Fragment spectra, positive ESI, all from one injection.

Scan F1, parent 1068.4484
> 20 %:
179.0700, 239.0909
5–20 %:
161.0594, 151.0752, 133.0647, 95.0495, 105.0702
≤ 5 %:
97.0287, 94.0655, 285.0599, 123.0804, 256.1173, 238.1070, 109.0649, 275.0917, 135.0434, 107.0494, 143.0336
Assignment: Low-mass fragments fit 105.0702 C8H9+, 95.0495 C6H7O+. Elutes at 6.2 min.

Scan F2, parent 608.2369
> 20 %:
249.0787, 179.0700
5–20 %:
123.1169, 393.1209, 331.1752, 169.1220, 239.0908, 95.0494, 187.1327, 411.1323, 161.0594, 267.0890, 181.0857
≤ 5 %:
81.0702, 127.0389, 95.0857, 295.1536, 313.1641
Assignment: Low-mass fragments fit 123.1169 C9H15+, 95.0494 C6H7O+. Elutes at 6.2 min.

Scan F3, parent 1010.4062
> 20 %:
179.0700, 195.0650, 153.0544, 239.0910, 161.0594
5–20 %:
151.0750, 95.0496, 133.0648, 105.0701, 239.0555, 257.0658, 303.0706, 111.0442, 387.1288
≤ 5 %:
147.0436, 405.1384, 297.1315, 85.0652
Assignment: Low-mass fragments fit 153.0544 C8H9O3+, 111.0442 C6H7O2+, 105.0701 C8H9+, 95.0496 C6H7O+. Elutes at 6.3 min.

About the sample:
Sample origin: Viburnum dentatum
MS platform: Orbitrap Fusion
This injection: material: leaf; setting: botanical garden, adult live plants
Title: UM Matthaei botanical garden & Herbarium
